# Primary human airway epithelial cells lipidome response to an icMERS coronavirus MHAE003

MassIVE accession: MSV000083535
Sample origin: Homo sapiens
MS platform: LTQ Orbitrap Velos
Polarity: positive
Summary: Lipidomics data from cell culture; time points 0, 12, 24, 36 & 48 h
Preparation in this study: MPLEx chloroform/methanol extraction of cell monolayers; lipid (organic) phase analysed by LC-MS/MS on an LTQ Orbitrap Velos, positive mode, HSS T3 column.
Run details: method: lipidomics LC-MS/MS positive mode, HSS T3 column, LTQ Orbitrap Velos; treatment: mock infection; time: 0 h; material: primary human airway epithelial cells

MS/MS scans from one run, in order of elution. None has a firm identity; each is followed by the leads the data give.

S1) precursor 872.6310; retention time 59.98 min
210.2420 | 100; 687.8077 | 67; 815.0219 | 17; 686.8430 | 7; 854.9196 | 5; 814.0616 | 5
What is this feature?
Tentative composition C48H91NO10P+. This scan alone may not settle the call. Some main peaks are unassigned, so the spectrum may be mixed.

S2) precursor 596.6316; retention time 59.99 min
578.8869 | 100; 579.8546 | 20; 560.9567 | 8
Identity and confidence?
Tentative composition C39H82NO2+.

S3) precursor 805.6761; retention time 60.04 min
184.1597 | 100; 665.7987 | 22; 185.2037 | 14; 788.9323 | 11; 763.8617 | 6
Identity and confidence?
Tentative composition C45H94N2O7P+. This scan alone may not settle the call. Some main peaks are unassigned, so the spectrum may be mixed.

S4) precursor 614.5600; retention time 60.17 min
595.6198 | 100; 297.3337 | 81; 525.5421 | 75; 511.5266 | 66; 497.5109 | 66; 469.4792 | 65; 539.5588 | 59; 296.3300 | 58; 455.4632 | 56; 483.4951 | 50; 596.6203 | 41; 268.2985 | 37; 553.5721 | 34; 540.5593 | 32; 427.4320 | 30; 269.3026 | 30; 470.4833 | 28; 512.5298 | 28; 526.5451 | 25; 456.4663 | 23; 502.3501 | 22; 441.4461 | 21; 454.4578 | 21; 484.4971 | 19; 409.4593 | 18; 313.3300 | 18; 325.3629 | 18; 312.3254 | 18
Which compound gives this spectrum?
Losses from the precursor: C2H2O3 to 540.5593.

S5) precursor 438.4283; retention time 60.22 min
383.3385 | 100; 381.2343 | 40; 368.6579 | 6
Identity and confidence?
Tentative composition C28H56NO2+. This scan alone may not settle the call.

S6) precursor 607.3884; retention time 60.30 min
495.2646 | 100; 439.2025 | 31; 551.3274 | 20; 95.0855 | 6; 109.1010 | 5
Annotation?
Ion C38H56O4P+, likely [M+H]+ of C38H55O4P; structure open.
Peak assignments: 95.0855: C7H11+ | 109.1010: C8H13+ | 439.2025: C26H32O4P+ | 495.2646: C30H40O4P+ | 551.3274: C34H48O4P+ (C4H8 lost)
Chance of each structure for C38H55O4P [M+H]+: CC(C)(C)c1ccc(OP(=O)(Oc2ccc(C(C)(C)C)cc2C(C)(C)C)Oc2ccc(C(C)(C)C)cc2C(C)(C)C)cc1 (in silico) 0.15 | (2-tert-butylphenyl) bis(2,4-ditert-butylphenyl) phosphate, CC(C)(C)c1ccc(OP(=O)(Oc2ccccc2C(C)(C)C)Oc2ccc(C(C)(C)C)cc2C(C)(C)C)c(C(C)(C)C)c1 0.06 | not listed 0.79

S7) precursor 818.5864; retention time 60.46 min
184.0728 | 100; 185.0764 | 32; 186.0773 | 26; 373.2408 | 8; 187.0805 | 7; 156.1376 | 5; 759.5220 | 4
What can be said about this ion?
Tentatively the lipid PC 36:2;O2 (C44H84NO10P, [M+H]+). The call may need more than this one scan.
Peak assignments: 156.1376: C9H18NO+ | 184.0728: C5H15NO4P+

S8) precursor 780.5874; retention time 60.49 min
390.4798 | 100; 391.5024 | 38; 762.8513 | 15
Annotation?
The ion is C45H83NO7P+. This scan alone may not settle the call. Some main peaks are unassigned, so the spectrum may be mixed.

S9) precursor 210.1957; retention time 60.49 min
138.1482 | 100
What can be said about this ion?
The ion is C12H24N3+. This scan alone may not settle the call. Some main peaks are unassigned, so the spectrum may be mixed.

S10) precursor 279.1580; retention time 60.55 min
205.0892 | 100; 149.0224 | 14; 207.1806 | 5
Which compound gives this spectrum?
Ion C16H23O4+, likely [M+H]+ of C16H22O4; structure open. Some main peaks are unassigned, so the spectrum may be mixed.

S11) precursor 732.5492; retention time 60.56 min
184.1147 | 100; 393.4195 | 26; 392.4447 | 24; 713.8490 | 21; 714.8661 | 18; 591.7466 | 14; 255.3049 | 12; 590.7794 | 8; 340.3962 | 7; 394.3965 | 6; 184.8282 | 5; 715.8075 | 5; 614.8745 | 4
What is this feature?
Tentative composition C40H79NO8P+. This scan alone may not settle the call. Some main peaks are unassigned, so the spectrum may be mixed.

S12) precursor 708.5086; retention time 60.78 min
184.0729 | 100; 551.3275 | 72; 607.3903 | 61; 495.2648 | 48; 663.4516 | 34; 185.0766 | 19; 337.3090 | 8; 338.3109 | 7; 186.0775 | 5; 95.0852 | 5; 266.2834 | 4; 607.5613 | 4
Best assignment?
Losses from the precursor: C2H7N to 663.4516. Low-mass fragments fit 95.0852 C7H11+.

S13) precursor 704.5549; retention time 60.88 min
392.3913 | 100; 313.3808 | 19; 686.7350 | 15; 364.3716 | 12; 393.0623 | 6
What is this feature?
The ion is C39H79NO7P+. This scan alone may not settle the call.

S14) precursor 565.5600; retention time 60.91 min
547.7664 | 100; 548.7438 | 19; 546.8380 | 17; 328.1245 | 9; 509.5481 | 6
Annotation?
The ion is C36H73N2O2+. This scan alone may not settle the call. Some main peaks are unassigned, so the spectrum may be mixed.

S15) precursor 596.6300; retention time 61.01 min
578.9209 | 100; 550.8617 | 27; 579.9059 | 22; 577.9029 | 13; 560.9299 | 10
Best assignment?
Reads as inorganic or metal-containing ion. This scan alone may not settle the call.
